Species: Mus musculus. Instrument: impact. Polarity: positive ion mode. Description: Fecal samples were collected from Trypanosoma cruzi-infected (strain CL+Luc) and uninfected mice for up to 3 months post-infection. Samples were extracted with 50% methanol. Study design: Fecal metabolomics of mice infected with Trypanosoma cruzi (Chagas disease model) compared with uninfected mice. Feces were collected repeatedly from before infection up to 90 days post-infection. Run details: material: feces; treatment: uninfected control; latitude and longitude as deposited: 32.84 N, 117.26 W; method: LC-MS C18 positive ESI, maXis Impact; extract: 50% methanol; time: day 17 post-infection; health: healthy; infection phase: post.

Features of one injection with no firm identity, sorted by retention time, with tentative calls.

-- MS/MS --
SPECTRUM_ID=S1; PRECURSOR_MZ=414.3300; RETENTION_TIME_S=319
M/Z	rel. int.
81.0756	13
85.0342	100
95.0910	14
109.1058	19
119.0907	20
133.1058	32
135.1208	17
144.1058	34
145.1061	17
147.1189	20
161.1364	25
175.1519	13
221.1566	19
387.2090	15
Formula: undetermined. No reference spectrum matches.

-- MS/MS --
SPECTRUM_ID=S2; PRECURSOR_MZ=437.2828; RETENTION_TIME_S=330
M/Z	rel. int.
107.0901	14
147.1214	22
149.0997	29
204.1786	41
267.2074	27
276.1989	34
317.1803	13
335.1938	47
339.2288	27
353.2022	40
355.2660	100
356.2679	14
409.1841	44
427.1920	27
Tentative composition C27H42KO2+. Another ion of the same compound would help confirm this. Much of the strong signal is not assigned to this ion.

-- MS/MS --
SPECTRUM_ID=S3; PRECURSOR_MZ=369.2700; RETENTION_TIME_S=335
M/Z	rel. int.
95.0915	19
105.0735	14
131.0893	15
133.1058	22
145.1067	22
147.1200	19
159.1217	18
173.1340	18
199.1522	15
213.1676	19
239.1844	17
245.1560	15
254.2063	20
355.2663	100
Candidate ion formulas, none certain: C19H37N4OS+, score 0.12. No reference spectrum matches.

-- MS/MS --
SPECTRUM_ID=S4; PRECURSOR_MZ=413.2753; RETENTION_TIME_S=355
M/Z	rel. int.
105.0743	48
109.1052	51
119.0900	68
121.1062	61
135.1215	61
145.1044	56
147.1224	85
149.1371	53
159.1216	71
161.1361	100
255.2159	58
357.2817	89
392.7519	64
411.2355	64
Candidate ion formulas, none certain: C23H41O4S+, score 0.23. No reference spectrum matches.

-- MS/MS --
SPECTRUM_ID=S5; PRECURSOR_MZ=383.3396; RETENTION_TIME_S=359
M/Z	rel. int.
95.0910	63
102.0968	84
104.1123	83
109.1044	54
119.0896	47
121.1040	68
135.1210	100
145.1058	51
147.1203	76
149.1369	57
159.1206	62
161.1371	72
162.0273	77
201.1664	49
Formula: undetermined. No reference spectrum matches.

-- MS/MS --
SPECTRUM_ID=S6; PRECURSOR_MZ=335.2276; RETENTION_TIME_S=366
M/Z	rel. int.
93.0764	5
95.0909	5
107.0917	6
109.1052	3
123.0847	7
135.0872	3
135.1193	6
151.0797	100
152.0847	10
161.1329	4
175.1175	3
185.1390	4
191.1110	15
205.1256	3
Candidate ion formulas, none certain: C17H35O4S+, score 0.14. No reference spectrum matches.

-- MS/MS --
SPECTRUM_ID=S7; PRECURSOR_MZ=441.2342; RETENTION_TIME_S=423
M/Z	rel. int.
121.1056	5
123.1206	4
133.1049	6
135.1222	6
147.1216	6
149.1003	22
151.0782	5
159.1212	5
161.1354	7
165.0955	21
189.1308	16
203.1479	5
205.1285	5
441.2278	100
Formula: undetermined. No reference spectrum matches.

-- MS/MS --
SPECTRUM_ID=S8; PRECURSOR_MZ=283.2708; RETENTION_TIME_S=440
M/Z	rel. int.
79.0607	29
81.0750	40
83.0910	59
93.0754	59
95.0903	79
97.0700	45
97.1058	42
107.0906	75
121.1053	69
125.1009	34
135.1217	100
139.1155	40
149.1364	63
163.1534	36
Formula: undetermined. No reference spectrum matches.

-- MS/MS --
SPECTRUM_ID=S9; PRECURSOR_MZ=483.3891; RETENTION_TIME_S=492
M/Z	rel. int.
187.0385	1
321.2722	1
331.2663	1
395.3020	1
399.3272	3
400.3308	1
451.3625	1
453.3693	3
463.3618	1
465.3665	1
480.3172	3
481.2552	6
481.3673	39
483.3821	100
Candidate ion formulas, none certain: C32H51O3+, score 0.13. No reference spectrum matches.

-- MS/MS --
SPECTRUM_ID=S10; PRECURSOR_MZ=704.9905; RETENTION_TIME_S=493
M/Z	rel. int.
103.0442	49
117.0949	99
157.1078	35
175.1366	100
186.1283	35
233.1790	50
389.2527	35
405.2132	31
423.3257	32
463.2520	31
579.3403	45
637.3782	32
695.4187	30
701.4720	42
Candidate ion formulas, none certain: C19H22BrF3KN4O14+, score 1.00. Top candidate: [M+K]+ of C19H22BrF3N4O14. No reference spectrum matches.

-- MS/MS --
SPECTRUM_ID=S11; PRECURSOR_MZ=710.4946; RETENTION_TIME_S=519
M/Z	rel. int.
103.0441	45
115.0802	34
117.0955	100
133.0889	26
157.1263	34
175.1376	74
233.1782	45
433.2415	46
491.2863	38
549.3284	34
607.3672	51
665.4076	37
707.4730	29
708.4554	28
Formula: undetermined. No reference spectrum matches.

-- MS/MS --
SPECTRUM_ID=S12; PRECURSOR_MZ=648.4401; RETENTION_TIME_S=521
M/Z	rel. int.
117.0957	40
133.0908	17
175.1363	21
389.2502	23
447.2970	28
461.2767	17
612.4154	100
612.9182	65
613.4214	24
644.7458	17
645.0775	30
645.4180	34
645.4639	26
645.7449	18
Tentative composition C33H62NO11+. This spectrum alone may not be enough to confirm it.

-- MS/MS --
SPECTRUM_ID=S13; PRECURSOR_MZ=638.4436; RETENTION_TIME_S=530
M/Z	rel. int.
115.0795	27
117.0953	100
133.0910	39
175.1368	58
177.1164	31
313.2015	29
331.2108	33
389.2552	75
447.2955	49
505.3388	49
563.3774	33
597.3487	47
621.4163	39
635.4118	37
Losses from the precursor: NH3 to 621.4163. Formula: undetermined. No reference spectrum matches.

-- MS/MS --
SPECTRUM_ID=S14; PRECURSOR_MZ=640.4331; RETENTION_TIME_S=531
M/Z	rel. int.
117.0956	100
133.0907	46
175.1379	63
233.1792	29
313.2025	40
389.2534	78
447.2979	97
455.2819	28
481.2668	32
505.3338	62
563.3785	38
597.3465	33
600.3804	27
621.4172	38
Formula: undetermined. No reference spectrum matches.

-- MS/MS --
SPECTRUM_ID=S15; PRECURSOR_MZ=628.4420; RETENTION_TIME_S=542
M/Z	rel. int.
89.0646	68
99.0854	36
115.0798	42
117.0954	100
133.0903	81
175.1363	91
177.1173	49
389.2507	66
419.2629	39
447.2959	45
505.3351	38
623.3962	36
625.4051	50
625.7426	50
Reads as siloxane background ion. A better scan would help confirm this. Confidence 0.93.

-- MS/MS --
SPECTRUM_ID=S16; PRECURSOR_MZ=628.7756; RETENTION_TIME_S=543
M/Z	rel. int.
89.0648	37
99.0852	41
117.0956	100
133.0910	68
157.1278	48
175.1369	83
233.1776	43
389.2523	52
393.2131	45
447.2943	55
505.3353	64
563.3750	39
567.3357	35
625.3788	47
Reads as siloxane background ion. A better scan would help confirm this. Confidence 0.86.

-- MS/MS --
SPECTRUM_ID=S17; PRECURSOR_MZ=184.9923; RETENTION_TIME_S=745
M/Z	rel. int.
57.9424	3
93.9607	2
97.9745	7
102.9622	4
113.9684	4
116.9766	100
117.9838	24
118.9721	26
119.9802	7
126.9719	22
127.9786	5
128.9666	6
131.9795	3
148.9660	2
Reads as inorganic or metal-containing ion. Confidence 0.80.

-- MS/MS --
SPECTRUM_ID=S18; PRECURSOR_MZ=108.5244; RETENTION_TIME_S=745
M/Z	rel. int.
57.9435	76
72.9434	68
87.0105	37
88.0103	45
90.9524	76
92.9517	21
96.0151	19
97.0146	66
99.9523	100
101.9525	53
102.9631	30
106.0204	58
Reads as inorganic or metal-containing ion. Confidence 0.80.
